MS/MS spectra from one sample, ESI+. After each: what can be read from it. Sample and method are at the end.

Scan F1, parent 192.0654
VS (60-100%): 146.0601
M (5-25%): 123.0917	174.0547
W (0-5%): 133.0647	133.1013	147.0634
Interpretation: Tentatively 5-hydroxyindole-3-acetic acid, O=C(O)Cc1c[nH]c2ccc(O)cc12 (C10H9NO3, [M+H]+). Class: Indoles and derivatives. Estimated probability 0.55. Retention 2.4 min.
Assigned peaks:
146.0601 C9H8NO+ (CH2O2 lost)
174.0547 C10H8NO2+ (H2O lost)
Chance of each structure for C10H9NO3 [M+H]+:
5-hydroxyindole-3-acetic acid, O=C(O)Cc1c[nH]c2ccc(O)cc12: 0.55
(2-oxo-2,3-dihydro-1H-indol-3-yl)acetic acid, O=C(O)CC1C(O)=Nc2ccccc21: 0.07
not listed: 0.38

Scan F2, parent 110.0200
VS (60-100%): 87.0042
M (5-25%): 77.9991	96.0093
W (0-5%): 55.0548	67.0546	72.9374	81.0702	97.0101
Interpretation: Reads as magnesium adduct ion (MgC2H4N3O+). A better scan would help confirm this. Estimated probability 0.90. Retention 2.4 min.

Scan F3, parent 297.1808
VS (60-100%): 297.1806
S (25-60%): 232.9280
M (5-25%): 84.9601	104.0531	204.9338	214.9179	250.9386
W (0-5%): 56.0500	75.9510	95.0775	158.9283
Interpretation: Reads as inorganic or metal-containing ion. A better scan would help confirm this. Estimated probability 0.78. Retention 2.4 min.

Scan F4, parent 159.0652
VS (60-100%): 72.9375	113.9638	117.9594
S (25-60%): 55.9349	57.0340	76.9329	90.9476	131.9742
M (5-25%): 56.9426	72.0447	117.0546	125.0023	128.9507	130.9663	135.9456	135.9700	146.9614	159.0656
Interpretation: Best ion formula, uncertain: C7H11O4+. A better scan would help confirm this. Much of the strong signal is not assigned to this ion. Retention 2.5 min.

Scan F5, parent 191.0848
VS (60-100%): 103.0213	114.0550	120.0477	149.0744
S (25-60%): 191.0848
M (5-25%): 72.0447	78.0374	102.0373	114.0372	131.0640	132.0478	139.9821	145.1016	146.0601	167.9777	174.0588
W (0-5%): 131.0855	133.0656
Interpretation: C7H15N2O2S+; most likely C7H14N2O2S as [M+H]+. No structure assigned. Class: Carboxylic acids and derivatives. Estimated probability 0.89. Retention 2.5 min.
Assigned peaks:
72.0447 C3H6NO+
78.0374 C2H8NS+
102.0373 C4H8NS+ (C3H7NO2 lost)
103.0213 C4H7OS+ (C3H8N2O lost)
114.0372 C5H8NS+ (C2H7NO2 lost)
114.0550 C5H8NO2+ (C2H7NS lost)
120.0477 C4H10NOS+ (C3H5NO lost)
131.0640 C5H11N2S+ (C2H4O2 lost)
132.0478 C5H10NOS+ (C2H5NO lost)
149.0744 C5H13N2OS+ (C2H2O lost)
174.0588 C7H12NO2S+ (NH3 lost)
191.0848 C7H15N2O2S+ (precursor)
Chance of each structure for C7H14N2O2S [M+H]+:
S-[2-(3-aminopropanoylamino)ethyl] ethanethioate, CC(=O)SCCNC(=O)CCN: 0.38
CC(=O)NCCC(=O)SCCN (in silico): 0.04
not listed: 0.58

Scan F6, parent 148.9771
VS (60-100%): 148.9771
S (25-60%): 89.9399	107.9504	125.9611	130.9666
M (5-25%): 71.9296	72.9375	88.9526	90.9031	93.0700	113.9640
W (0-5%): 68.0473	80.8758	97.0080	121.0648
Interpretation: Reads as inorganic or metal-containing ion. Estimated probability 0.80. Retention 2.5 min.

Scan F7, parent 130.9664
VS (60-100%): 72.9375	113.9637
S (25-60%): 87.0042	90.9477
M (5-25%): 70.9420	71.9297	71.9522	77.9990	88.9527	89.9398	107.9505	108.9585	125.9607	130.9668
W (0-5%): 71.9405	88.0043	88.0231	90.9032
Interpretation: Reads as inorganic or metal-containing ion. Estimated probability 0.80. Retention 2.5 min.

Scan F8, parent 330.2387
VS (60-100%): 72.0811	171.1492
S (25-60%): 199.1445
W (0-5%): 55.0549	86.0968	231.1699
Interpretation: C16H32N3O4+; most likely C16H31N3O4 as [M+H]+. No structure assigned. Estimated probability 0.99. Retention 2.5 min.
Assigned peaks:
72.0811 C4H10N+
171.1492 C9H19N2O+
199.1445 C10H19N2O2+
Chance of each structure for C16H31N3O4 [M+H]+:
Val-Val-Leu, CC(C)CC(NC(=O)C(NC(=O)C(N)C(C)C)C(C)C)C(=O)O: 0.29
Val-Val-Ile, CCC(C)C(NC(=O)C(NC(=O)C(N)C(C)C)C(C)C)C(=O)O: 0.18
not listed: 0.53

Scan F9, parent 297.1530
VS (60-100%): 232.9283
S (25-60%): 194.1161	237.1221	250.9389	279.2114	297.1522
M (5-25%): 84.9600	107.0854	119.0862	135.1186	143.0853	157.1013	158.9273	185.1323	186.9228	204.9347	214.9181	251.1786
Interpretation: Fragments with one fitting formula: 119.0862 C9H11+, 107.0854 C8H11+. Retention 2.6 min.

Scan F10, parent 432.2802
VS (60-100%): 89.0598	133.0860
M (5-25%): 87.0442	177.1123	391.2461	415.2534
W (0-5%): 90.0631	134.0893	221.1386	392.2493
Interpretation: [M+NH4]+ of C18H38O10, probably Nonaethylene glycol, OCCOCCOCCOCCOCCOCCOCCOCCOCCO. Class: Organooxygen compounds. Estimated probability 0.87. Retention 2.6 min.
Assigned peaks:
87.0442 C4H7O2+
89.0598 C4H9O2+
133.0860 C6H13O3+
177.1123 C8H17O4+
415.2534 C18H39O10+ (NH3 lost)
Chance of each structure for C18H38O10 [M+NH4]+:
Nonaethylene glycol, OCCOCCOCCOCCOCCOCCOCCOCCOCCO: 0.87
not listed: 0.13

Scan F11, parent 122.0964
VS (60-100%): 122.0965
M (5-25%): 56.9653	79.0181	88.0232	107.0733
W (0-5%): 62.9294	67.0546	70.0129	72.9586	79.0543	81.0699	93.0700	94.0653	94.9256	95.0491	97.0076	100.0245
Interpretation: C8H12N+; most likely C8H11N as [M+H]+. No structure assigned. Retention 2.6 min.

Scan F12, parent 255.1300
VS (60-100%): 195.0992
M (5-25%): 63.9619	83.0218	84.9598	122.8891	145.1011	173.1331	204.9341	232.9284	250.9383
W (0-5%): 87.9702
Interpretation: Unknown. Retention 2.6 min.

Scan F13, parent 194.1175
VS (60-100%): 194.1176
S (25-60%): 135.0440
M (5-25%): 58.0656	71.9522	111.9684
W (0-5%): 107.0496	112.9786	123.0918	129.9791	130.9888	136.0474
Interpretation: C11H16NO2+; most likely C11H16NO2 as [M]+. No structure assigned. Estimated probability 0.81. Retention 2.6 min.
Assigned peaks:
58.0656 C3H8N+
135.0440 C8H7O2+ (C3H9N lost)
194.1176 C11H16NO2+ (precursor)
Chance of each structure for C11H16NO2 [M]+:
(4-carboxyphenyl)methyl-trimethylazanium, C[N+](C)(C)Cc1ccc(C(=O)O)cc1: 0.48
(3-carboxyphenyl)methyl-trimethylazanium, C[N+](C)(C)Cc1cccc(C(=O)O)c1: 0.03
not listed: 0.49

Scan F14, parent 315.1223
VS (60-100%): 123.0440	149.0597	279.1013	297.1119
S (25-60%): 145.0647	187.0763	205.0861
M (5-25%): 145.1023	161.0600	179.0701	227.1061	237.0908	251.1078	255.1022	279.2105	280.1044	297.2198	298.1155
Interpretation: Tentatively 5-Hydroxyenterolactone, O=C1OCC(Cc2cccc(O)c2)C1Cc1cc(O)cc(O)c1 or a related isomer (C18H18O5, [M+H]+). Estimated probability 0.50. Retention 2.7 min.
Assigned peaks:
123.0440 C7H7O2+
145.0647 C10H9O+
145.1023 C11H13+
149.0597 C9H9O2+
161.0600 C10H9O2+
179.0701 C10H11O3+
187.0763 C12H11O2+
205.0861 C12H13O3+
227.1061 C15H15O2+ (C3H4O3 lost)
237.0908 C16H13O2+ (C2H6O3 lost)
251.1078 C17H15O2+ (CH2O2 + H2O lost)
255.1022 C16H15O3+ (C2H4O2 lost)
279.1013 C18H15O3+ (2 H2O lost)
297.1119 C18H17O4+ (H2O lost)
Chance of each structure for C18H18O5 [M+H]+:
4-Hydroxyenterolactone, O=C1OCC(Cc2cccc(O)c2)C1Cc1ccc(O)c(O)c1: 0.14
4'-Hydroxyenterolactone, O=C1OCC(Cc2ccc(O)c(O)c2)C1Cc1cccc(O)c1: 0.11
5-Hydroxyenterolactone, O=C1OCC(Cc2cccc(O)c2)C1Cc1cc(O)cc(O)c1: 0.05
2'-Hydroxyenterolactone, O=C1OCC(Cc2cccc(O)c2O)C1Cc1cccc(O)c1: 0.05
2-Hydroxyenterolactone, O=C1OCC(Cc2cccc(O)c2)C1Cc1cccc(O)c1O: 0.04
not listed: 0.61

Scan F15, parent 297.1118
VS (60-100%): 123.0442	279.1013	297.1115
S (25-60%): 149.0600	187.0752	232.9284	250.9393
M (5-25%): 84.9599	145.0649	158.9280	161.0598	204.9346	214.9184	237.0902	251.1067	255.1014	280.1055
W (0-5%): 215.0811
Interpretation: C18H17O4+; most likely C18H16O4 as [M+H]+. No structure assigned. Estimated probability 0.72. Retention 2.7 min.
Assigned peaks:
123.0442 C7H7O2+
145.0649 C10H9O+
149.0600 C9H9O2+
161.0598 C10H9O2+
187.0752 C12H11O2+
251.1067 C17H15O2+ (CH2O2 lost)
255.1014 C16H15O3+ (C2H2O lost)
279.1013 C18H15O3+ (H2O lost)
297.1115 C18H17O4+ (precursor)

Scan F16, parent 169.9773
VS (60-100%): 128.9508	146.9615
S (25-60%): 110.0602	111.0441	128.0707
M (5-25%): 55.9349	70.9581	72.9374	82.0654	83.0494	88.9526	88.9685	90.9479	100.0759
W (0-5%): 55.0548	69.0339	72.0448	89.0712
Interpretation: Reads as iron adduct ion (FeC4H6N2O2+). Estimated probability 0.73. Retention 2.7 min.

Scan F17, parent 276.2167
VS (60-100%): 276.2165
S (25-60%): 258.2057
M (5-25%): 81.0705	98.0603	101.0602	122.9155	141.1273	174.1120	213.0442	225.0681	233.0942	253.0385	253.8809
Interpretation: Best ion formula, uncertain: C14H30NO4+. Estimated probability 0.51. Retention 2.7 min.
Assigned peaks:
81.0705 C6H9+
98.0603 C5H8NO+
101.0602 C5H9O2+
141.1273 C9H17O+
174.1120 C8H16NO3+
258.2057 C14H28NO3+ (H2O lost)
276.2165 C14H30NO4+ (precursor)

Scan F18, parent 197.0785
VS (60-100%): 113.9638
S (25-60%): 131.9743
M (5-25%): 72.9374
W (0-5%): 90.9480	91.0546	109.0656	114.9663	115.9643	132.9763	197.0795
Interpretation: Reads as inorganic or metal-containing ion. Estimated probability 0.80. Retention 2.7 min.

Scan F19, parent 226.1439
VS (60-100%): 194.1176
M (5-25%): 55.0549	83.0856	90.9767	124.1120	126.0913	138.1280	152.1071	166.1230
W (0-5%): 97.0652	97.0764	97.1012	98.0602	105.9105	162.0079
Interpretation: C12H20NO3+; most likely C12H19NO3 as [M+H]+. No structure assigned. Estimated probability 0.88. Retention 2.7 min.
Assigned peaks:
55.0549 C4H7+
83.0856 C6H11+
97.0652 C6H9O+
124.1120 C8H14N+
126.0913 C7H12NO+
138.1280 C9H16N+ (C3H4O3 lost)
152.1071 C9H14NO+ (C3H6O2 lost)
166.1230 C10H16NO+ (C2H4O2 lost)
194.1176 C11H16NO2+ (CH4O lost)

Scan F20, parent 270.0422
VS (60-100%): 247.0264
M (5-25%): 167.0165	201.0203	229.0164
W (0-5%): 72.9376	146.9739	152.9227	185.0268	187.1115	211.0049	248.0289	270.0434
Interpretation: Reads as metal adduct ion. Estimated probability 0.51. Retention 2.7 min.

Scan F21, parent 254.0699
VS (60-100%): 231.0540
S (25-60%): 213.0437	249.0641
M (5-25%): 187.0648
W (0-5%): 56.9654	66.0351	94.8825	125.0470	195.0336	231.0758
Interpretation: Reads as metal adduct ion. Estimated probability 0.73. Retention 2.7 min.

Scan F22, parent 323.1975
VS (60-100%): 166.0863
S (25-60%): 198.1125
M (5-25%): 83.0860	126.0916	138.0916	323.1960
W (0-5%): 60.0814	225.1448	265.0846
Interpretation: Fragments with one fitting formula: 138.0916 C8H12NO+, 126.0916 C7H12NO+, 83.0860 C6H11+. Ranked ion formulas (unconfirmed): C17H27N2O4+ (score 0.30, explains 88%). Retention 2.7 min.

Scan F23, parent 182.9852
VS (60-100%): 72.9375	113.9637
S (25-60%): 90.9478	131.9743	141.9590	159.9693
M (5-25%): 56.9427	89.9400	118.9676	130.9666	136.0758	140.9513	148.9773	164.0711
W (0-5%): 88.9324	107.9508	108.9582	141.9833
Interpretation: Reads as inorganic or metal-containing ion. Estimated probability 0.80. Retention 2.7 min.

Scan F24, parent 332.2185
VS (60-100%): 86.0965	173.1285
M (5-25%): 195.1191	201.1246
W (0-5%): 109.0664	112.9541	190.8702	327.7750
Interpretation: Tentatively Ser-Ile-Leu, CCC(C)C(NC(=O)C(N)CO)C(=O)NC(CC(C)C)C(=O)O or a related isomer (C15H29N3O5, [M+H]+). Class: Carboxylic acids and derivatives. Estimated probability 0.51. Retention 2.7 min.
Assigned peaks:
86.0965 C5H12N+
173.1285 C8H17N2O2+
201.1246 C9H17N2O3+
Chance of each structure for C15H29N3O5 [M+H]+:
Ser-Ile-Ile, CCC(C)C(NC(=O)C(NC(=O)C(N)CO)C(C)CC)C(=O)O: 0.16
Ser-Ile-Leu, CCC(C)C(NC(=O)C(N)CO)C(=O)NC(CC(C)C)C(=O)O: 0.10
Ser-Leu-Leu, CC(C)CC(NC(=O)C(CC(C)C)NC(=O)C(N)CO)C(=O)O: 0.04
Ser-Leu-Ile, CCC(C)C(NC(=O)C(CC(C)C)NC(=O)C(N)CO)C(=O)O: 0.04
not listed: 0.66

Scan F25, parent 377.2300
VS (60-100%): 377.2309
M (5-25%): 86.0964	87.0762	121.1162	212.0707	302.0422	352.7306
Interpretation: Best ion formula, uncertain: C17H34N3O4S+. What was isolated is the M+1 isotope of that ion. Retention 2.7 min.

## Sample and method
Source: Rattus norvegicus
Acquired on: Q Exactive
Preparation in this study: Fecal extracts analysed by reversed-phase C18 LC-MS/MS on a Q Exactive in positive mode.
Material: feces
Setting: normal light-dark cycle
Treatment: prebiotic diet
Project: ONR Primary - Rat - fecal
Tags: ONR, Stool, metabolomics, sleep, GNPS
Repository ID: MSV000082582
